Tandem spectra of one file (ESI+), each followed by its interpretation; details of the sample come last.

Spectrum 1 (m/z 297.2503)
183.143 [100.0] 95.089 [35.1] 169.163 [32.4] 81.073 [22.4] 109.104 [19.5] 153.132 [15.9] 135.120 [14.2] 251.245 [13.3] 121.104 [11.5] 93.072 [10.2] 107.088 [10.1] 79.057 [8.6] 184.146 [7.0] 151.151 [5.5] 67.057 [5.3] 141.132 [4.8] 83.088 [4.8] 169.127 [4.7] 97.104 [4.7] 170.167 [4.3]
Neutral losses: CH2O2 to 251.245. By mass alone: 93.072 C7H9+. Observed at 7.1 min.

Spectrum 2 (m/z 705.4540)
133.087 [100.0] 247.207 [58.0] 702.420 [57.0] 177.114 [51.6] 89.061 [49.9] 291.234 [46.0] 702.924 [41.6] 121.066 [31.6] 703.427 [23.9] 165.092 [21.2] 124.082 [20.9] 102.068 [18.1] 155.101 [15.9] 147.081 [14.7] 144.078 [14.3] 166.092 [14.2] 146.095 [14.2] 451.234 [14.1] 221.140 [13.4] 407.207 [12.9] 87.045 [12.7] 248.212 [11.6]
By mass alone: 89.061 C4H9O2+, 87.045 C4H7O2+. Often a marker: 89.061 (polyethylene glycol unit); isomers are possible. Observed at 6.9 min.

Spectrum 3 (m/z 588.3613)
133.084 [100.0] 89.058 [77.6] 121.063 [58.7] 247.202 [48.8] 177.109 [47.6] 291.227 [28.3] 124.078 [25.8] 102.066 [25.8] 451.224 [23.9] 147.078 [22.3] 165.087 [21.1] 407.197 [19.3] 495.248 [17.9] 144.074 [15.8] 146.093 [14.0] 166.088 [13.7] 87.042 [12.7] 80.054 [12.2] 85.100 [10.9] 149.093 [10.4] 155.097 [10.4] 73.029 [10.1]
By mass alone: 89.058 C4H9O2+, 85.100 C6H13+, 73.029 C3H5O2+. Often a marker: 89.058 (polyethylene glycol unit); isomers are possible. Observed at 6.9 min.

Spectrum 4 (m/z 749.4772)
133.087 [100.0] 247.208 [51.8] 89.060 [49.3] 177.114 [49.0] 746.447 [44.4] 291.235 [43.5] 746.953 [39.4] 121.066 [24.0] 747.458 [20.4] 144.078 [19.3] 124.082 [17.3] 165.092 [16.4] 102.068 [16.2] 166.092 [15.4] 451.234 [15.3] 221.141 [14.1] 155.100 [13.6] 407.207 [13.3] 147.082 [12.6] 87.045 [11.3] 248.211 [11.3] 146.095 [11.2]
By mass alone: 89.060 C4H9O2+, 87.045 C4H7O2+. Often a marker: 89.060 (polyethylene glycol unit); isomers are possible. Observed at 6.9 min.

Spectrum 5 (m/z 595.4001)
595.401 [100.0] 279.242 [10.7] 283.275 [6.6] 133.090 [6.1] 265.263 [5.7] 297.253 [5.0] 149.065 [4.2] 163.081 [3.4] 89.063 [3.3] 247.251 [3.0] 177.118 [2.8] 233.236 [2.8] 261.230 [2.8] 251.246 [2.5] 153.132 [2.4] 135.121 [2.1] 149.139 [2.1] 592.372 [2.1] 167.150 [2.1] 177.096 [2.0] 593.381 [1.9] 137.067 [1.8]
By mass alone: 149.139 C5H17N4O+. Observed at 7.2 min.

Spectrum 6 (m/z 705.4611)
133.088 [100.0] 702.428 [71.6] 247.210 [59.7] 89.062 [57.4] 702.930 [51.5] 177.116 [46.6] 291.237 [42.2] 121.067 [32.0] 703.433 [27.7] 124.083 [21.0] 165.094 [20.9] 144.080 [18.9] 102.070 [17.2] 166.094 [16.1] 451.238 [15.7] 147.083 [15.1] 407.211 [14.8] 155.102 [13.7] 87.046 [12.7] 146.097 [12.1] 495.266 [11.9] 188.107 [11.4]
By mass alone: 89.062 C4H9O2+, 87.046 C4H7O2+. Often a marker: 89.062 (polyethylene glycol unit); isomers are possible. Observed at 7.0 min.

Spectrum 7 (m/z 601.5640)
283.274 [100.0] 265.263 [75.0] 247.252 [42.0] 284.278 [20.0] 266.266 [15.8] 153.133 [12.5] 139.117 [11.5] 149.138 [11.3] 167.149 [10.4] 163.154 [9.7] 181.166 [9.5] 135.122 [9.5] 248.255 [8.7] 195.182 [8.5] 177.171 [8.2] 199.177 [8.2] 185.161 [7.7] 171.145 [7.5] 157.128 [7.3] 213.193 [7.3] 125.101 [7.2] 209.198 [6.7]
By mass alone: 163.154 C6H19N4O+, 149.138 C5H17N4O+. Observed at 7.2 min.

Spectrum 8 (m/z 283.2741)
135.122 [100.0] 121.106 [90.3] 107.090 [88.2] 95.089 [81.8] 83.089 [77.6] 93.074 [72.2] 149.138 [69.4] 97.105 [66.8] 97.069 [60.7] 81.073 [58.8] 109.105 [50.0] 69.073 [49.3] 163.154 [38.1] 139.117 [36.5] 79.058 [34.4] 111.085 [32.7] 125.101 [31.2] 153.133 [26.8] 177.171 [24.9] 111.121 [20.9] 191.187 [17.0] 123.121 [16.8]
No confident match or formula. Observed at 7.2 min.

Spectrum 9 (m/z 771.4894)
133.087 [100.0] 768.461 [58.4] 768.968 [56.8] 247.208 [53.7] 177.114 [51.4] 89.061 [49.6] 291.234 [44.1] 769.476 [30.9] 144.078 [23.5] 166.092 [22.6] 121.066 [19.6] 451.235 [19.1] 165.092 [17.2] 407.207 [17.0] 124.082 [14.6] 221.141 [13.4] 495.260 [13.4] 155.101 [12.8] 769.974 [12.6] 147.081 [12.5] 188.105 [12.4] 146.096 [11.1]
By mass alone: 89.061 C4H9O2+. Often a marker: 89.061 (polyethylene glycol unit); isomers are possible. Observed at 6.9 min.

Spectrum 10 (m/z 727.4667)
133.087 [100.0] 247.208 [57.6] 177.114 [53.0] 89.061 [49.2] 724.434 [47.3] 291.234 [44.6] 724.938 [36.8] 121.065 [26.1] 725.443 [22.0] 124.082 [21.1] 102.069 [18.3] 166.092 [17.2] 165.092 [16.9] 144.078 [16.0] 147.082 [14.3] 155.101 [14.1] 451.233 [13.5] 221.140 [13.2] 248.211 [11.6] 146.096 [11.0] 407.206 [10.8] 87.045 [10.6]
By mass alone: 89.061 C4H9O2+, 87.045 C4H7O2+. Often a marker: 89.061 (polyethylene glycol unit); isomers are possible. Observed at 6.9 min.

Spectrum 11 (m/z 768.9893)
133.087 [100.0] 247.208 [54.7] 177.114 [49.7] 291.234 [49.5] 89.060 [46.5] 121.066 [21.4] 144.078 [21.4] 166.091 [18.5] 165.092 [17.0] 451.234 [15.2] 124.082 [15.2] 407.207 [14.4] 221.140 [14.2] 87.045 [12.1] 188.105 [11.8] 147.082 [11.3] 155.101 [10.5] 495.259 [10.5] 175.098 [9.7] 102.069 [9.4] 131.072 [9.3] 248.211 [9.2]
By mass alone: 89.060 C4H9O2+, 87.045 C4H7O2+. Often a marker: 89.060 (polyethylene glycol unit); isomers are possible. Observed at 6.9 min.

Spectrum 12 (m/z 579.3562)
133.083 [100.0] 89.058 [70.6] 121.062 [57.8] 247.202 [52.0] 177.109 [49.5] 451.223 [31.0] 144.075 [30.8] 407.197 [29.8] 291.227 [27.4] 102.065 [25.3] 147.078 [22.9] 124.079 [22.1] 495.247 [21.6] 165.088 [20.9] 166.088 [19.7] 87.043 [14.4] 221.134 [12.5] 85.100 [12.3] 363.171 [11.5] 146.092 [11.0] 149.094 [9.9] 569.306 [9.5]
By mass alone: 89.058 C4H9O2+, 87.043 C4H7O2+, 85.100 C6H13+. Often a marker: 89.058 (polyethylene glycol unit); isomers are possible. Observed at 6.9 min.

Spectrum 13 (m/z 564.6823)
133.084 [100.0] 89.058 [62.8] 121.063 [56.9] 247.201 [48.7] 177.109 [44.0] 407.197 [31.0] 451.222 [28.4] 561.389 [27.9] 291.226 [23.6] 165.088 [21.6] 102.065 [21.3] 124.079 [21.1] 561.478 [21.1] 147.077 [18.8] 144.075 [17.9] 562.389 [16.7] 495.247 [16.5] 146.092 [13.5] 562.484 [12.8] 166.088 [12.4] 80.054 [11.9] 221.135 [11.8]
By mass alone: 144.075 C5H10N3O2+, 89.058 C4H9O2+. Often a marker: 89.058 (polyethylene glycol unit); isomers are possible. Observed at 6.9 min.

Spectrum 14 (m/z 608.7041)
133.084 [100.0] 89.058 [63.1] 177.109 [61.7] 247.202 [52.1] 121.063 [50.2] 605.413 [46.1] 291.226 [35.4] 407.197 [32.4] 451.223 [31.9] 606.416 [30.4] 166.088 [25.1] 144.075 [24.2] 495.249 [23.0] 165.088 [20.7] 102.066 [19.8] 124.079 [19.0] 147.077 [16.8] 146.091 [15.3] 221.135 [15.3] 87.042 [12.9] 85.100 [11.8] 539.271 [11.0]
By mass alone: 89.058 C4H9O2+, 85.100 C6H13+. Often a marker: 89.058 (polyethylene glycol unit); isomers are possible. Observed at 6.9 min.

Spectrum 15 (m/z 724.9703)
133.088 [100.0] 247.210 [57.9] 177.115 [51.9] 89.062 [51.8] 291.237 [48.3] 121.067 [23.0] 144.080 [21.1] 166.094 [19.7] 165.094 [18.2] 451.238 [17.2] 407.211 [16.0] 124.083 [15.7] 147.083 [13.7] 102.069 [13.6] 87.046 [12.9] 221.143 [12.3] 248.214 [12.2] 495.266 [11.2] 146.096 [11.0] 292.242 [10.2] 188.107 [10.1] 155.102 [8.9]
By mass alone: 89.062 C4H9O2+. Often a marker: 89.062 (polyethylene glycol unit); isomers are possible. Observed at 7.0 min.

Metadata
Sample origin: Homo sapiens
MS platform: maXis
Study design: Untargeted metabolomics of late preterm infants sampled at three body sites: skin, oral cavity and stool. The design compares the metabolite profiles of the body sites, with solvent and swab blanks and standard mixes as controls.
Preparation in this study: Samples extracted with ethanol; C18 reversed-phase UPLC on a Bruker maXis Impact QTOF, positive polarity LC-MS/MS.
Method: C18 RP-UPLC maXis Impact positive mode
Material: feces
Clinical group: healthy late preterm infant
MassIVE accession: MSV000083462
